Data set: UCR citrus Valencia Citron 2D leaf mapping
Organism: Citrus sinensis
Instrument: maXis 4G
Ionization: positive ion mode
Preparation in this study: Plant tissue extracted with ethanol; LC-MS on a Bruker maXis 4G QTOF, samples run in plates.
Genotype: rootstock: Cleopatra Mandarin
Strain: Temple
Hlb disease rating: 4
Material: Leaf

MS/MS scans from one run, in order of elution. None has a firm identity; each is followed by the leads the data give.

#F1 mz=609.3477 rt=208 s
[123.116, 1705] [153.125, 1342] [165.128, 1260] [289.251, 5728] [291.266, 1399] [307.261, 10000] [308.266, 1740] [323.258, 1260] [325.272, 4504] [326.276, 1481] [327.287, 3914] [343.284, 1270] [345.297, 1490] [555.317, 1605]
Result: Mass differences fit 3 H2O to 555.317. Formula: undetermined. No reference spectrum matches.

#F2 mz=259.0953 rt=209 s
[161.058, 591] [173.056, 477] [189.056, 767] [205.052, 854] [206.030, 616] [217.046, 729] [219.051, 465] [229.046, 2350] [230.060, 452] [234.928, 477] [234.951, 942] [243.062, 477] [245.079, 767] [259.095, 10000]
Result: Ion formula C15H15O4+; adduct and structure open. This scan alone may not settle the call.

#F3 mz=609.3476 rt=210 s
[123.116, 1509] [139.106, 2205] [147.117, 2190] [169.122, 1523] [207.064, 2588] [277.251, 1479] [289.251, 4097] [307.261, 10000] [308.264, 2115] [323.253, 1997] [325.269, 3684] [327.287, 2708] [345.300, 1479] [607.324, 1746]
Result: Fragments with one fitting formula: 147.117 C11H15+. Formula: undetermined. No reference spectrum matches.

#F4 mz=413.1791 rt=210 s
[125.059, 2827][C7H9O2+] [143.069, 5791][C7H11O3+] [145.100, 3765][C11H13+] [151.075, 1536][C9H11O2+] [163.111, 1847][C11H15O+] [173.093, 4058] [187.111, 4526][C13H15O+] [191.104, 2303] [205.121, 3713][C13H17O2+] [215.104, 5493][C14H15O2+] [233.115, 5171][C14H17O3+] [251.128, 2402][C14H19O4+] [395.168, 2375][C20H27O8+] [413.177, 10000][C20H29O9+ (precursor)]
Result: Ion formula C20H29O9+; adduct and structure open. This scan alone may not settle the call.

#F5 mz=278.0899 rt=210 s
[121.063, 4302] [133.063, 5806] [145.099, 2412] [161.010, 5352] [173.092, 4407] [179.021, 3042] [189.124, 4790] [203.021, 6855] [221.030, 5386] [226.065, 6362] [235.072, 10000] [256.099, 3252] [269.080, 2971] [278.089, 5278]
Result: Formula: undetermined. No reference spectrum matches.

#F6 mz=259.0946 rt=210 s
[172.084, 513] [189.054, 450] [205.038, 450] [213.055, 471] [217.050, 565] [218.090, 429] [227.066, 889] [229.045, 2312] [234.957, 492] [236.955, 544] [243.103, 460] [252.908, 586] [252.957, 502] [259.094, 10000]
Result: Ion formula C15H15O4+; adduct and structure open. This scan alone may not settle the call.

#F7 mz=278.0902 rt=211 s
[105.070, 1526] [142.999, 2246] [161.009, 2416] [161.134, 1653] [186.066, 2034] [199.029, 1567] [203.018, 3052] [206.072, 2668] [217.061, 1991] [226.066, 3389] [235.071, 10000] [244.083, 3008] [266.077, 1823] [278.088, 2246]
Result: Fragments with one fitting formula: 105.070 C8H9+. Formula: undetermined. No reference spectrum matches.

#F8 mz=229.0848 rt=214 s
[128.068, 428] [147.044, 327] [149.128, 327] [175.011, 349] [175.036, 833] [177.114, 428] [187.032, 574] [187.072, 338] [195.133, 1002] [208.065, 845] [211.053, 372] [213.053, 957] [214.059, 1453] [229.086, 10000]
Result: Ion formula C14H13O3+; adduct and structure open. This scan alone may not settle the call.

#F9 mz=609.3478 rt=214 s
[81.069, 1219][C6H9+] [95.086, 1013][C7H11+] [123.115, 1594] [147.115, 1124][C11H15+] [151.111, 1029][C10H15O+] [207.064, 1277][C11H11O4+] [277.247, 1140] [289.252, 5137][C20H33O+] [307.262, 10000][C20H35O2+] [308.265, 1578] [323.256, 1663][C20H35O3+] [325.273, 1874][C20H37O3+] [343.282, 1910][C20H39O4+] [555.315, 1520][C29H47O10+]
Result: Ion formula probably C29H53O13+. Another ion of the same compound would help confirm this.

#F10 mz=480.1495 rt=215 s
[177.054, 634][C10H9O3+] [186.061, 548][C4H12NO7+] [224.133, 487] [257.071, 743] [302.070, 634][C8H16NO11+] [303.031, 499] [303.073, 1096] [310.128, 511][C15H20NO6+] [318.096, 10000][C16H16NO6+] [319.097, 1644] [365.352, 597] [433.137, 536] [435.212, 670] [480.153, 3533][C22H26NO11+ (precursor)]
Result: C22H26NO11+; most likely C22H25NO11 as [M+H]+. No structure assigned. Likely class: Quinolines and derivatives. This scan alone may not settle the call.

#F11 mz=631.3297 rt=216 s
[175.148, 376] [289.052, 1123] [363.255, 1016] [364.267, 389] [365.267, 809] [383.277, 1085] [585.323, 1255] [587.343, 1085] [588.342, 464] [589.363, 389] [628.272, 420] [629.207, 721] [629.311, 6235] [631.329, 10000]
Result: Ion formula probably C29H52NaO13+. This scan alone may not settle the call.

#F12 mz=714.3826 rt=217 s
[169.132, 3372][C9H17N2O+] [197.130, 2269][C10H17N2O2+] [207.059, 1410] [238.123, 647][C16H16NO+] [347.074, 901] [375.064, 710] [405.114, 2249][C16H17N6O7+] [493.215, 700] [500.248, 1230] [518.252, 710] [597.299, 700][C30H41N6O7+] [696.383, 647] [711.225, 668] [714.384, 10000][C35H52N7O9+ (precursor)]
Result: C35H52N7O9+; most likely C35H51N7O9 as [M+H]+. No structure assigned. This scan alone may not settle the call.
Candidates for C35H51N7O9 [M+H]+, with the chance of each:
17% CC(C)C1NC(=O)C2CCCN2C(=O)C(C(C)C)NC(=O)C2CCCN2C(=O)C(C(C)O)NC(=O)CNC(=O)C(Cc2ccc(O)cc2)NC1=O (in silico)
83% none of these

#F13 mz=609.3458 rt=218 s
[123.114, 3967] [127.034, 1732] [145.046, 2179] [167.106, 2104][C10H15O2+] [207.062, 2253] [271.241, 3521][C20H31+] [289.250, 4973][C20H33O+] [307.261, 10000][C20H35O2+] [308.269, 2328] [323.258, 4004][C20H35O3+] [325.270, 4375] [343.280, 2253] [537.297, 1992] [555.315, 2272][C29H47O10+]
Result: Ion formula probably C29H53O13+. Another ion of the same compound would help confirm this.

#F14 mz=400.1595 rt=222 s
[116.047, 354] [134.058, 10000][C8H8NO+] [135.063, 1149] [145.101, 458][C11H13+] [152.067, 371] [193.079, 337] [244.135, 328] [296.080, 458] [296.110, 2124] [347.164, 337] [360.122, 345] [371.672, 311] [398.235, 311] [400.158, 1978][C18H26NO9+ (precursor)]
Result: Ion formula probably C18H26NO9+.
Candidates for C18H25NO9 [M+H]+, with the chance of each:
11% CNc1ccccc1C(=O)OCC1OC(OC(C)(C)C(=O)O)C(O)C(O)C1O (in silico)
89% none of these

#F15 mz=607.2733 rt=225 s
[145.049, 2786][C6H9O4+] [145.100, 2632][C11H13+] [271.132, 7246][C17H19O3+] [305.249, 3809][C20H33O2+] [307.261, 3438][C20H35O2+] [323.257, 3716][C20H35O3+] [325.275, 2756][C20H37O3+] [423.214, 5078][C26H31O5+] [441.225, 4333][C26H33O6+] [451.213, 6440][C20H35O11+] [469.222, 7617][C27H33O7+] [487.230, 10000][C27H35O8+] [547.254, 6284][C29H39O10+] [605.276, 3530]
Result: Ion formula probably C31H43O12+.
